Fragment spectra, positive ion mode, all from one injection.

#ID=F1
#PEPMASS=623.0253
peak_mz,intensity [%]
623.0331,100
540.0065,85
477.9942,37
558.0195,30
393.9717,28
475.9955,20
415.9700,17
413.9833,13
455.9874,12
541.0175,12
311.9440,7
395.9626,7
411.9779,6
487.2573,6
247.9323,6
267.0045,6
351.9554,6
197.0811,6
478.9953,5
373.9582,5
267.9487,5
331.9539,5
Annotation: Likely inorganic or metal-containing ion. Confidence 0.80. Observed at 806 s.

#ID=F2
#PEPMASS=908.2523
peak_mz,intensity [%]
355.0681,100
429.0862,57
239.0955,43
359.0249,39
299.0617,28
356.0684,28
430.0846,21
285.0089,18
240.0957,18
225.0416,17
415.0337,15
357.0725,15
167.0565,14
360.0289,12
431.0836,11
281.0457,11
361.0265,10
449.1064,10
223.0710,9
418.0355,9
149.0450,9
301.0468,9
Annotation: Likely siloxane background ion. Confidence 0.95. Observed at 788 s.

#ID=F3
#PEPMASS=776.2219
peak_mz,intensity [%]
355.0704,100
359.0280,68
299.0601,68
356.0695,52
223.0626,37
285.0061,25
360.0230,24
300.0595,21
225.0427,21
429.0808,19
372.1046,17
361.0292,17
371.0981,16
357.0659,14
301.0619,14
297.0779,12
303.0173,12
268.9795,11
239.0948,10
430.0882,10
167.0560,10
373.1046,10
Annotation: Likely siloxane background ion. Confidence 0.95. Observed at 758 s.

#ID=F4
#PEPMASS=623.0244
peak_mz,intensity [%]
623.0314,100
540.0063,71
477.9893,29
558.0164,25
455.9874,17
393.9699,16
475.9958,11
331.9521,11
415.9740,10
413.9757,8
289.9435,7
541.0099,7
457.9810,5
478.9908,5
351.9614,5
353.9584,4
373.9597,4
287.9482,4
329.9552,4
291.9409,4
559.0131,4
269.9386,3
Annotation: Likely inorganic or metal-containing ion. Confidence 0.80. Observed at 707 s.

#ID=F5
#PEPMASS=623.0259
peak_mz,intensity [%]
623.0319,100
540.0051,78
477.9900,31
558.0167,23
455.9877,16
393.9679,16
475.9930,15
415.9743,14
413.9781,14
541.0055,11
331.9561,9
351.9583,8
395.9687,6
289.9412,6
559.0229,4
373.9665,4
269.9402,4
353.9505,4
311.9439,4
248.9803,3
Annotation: Likely inorganic or metal-containing ion. Confidence 0.80. Observed at 742 s.

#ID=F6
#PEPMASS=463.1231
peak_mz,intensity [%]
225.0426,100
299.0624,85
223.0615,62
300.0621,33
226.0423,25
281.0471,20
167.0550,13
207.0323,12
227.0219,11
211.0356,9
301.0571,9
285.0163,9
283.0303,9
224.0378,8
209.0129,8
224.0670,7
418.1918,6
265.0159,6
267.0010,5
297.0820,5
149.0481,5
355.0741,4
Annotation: Likely siloxane background ion. Confidence 0.95. Observed at 699 s.

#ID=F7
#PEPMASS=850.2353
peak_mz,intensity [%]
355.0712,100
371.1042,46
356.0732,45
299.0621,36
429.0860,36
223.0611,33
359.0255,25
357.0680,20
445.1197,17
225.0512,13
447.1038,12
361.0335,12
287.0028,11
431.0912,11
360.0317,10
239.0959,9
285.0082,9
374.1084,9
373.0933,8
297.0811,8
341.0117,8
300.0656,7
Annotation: Likely siloxane background ion. Confidence 0.95. Observed at 805 s.

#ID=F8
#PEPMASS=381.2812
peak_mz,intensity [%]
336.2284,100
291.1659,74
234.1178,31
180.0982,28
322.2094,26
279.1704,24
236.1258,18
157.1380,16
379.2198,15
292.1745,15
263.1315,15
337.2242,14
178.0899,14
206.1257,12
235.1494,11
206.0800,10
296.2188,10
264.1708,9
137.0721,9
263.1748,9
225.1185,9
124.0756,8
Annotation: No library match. No formula scored well. Losses from the precursor: C3H9N to 322.2094. Observed at 778 s.

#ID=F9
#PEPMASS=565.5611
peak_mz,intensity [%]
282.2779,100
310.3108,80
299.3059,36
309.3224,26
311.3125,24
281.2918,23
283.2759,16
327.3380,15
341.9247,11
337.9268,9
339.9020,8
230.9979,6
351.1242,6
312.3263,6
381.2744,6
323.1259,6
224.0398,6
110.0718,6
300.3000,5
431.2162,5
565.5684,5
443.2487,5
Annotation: Tentatively N-[2-(hexadecanoylamino)ethyl]octadecanamide, CCCCCCCCCCCCCCCCCC(=O)NCCNC(=O)CCCCCCCCCCCCCCC or a related isomer (C36H72N2O2, [M+H]+). Likely class: Fatty Acyls. Confidence 0.52. Observed at 746 s.
Peak assignments: 565.5684: precursor; 327.3380: C20H43N2O+; 312.3263: C20H42NO+; 310.3108: C20H40NO+; 299.3059: C18H39N2O+; 283.2759: C17H35N2O+; 282.2779: C18H36NO+
Possible structures for C36H72N2O2 [M+H]+ (probability): N-[2-(hexadecanoylamino)ethyl]octadecanamide, CCCCCCCCCCCCCCCCCC(=O)NCCNC(=O)CCCCCCCCCCCCCCC (0.47); other (0.53)

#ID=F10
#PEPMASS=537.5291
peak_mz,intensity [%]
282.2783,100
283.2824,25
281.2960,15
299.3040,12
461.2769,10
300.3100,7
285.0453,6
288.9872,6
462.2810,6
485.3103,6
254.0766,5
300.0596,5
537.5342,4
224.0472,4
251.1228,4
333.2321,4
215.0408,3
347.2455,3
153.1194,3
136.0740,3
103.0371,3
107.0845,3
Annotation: Tentatively N-[2-(hexadecanoylamino)ethyl]hexadecanamide, CCCCCCCCCCCCCCCC(=O)NCCNC(=O)CCCCCCCCCCCCCCC or a related isomer (C34H68N2O2, [M+H]+). This scan alone may not settle the call. Confidence 0.53. Observed at 736 s.
Peak assignments: 537.5342: precursor; 299.3040: C18H39N2O+; 282.2783: C18H36NO+; 281.2960: C18H37N2+
Possible structures for C34H68N2O2 [M+H]+ (probability): N-[2-(hexadecanoylamino)ethyl]hexadecanamide, CCCCCCCCCCCCCCCC(=O)NCCNC(=O)CCCCCCCCCCCCCCC (0.53); other (0.47)

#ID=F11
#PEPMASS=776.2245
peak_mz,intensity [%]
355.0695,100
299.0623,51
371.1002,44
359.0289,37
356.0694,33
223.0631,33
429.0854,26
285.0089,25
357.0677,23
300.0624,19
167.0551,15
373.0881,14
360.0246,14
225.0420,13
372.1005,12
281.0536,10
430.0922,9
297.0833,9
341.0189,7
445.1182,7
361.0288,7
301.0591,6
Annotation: Likely siloxane background ion. Confidence 0.95. Observed at 802 s.

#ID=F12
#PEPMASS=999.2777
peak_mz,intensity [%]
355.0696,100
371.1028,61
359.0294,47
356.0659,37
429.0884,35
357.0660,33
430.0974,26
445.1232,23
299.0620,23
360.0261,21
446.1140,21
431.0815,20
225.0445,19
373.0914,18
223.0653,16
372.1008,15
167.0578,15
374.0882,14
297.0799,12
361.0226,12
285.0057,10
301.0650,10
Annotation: Likely siloxane background ion. This scan alone may not settle the call. Confidence 0.93. Observed at 801 s.

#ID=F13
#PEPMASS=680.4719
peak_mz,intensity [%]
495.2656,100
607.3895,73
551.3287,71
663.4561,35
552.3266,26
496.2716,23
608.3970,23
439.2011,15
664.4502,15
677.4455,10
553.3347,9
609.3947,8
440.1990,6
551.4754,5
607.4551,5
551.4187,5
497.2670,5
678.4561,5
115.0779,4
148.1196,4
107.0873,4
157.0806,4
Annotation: Best ion formula, uncertain: C42H67NO4P+. Confidence 0.63. Observed at 762 s.
Peak assignments: 664.4502: C41H63NO4P+ loss of CH4; 663.4561: C42H64O4P+ loss of NH3; 607.3895: C38H56O4P+ loss of C4H11N; 552.3266: C33H47NO4P+ loss of C9H20; 551.3287: C34H48O4P+ loss of C8H19N; 495.2656: C30H40O4P+ loss of C12H27N; 440.1990: C25H31NO4P+; 439.2011: C26H32O4P+

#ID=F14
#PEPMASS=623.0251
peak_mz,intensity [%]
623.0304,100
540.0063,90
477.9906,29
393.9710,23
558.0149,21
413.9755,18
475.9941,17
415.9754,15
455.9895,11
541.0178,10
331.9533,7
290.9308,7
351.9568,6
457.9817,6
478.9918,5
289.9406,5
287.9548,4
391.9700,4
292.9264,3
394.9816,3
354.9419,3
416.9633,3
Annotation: Likely inorganic or metal-containing ion. Confidence 0.80. Observed at 773 s.

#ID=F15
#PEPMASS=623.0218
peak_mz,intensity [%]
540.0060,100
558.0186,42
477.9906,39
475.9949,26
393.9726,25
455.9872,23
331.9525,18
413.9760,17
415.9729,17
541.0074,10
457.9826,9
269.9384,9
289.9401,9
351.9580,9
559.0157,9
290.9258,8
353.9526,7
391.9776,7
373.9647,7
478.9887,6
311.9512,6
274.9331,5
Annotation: Likely inorganic or metal-containing ion. Confidence 0.80. Observed at 675 s.

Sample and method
Study organism: Colostethus panamansis
Acquired on: maXis
Medium: R2A broth
Extract: ethyl acetate
Setting: ventral skin
Dataset: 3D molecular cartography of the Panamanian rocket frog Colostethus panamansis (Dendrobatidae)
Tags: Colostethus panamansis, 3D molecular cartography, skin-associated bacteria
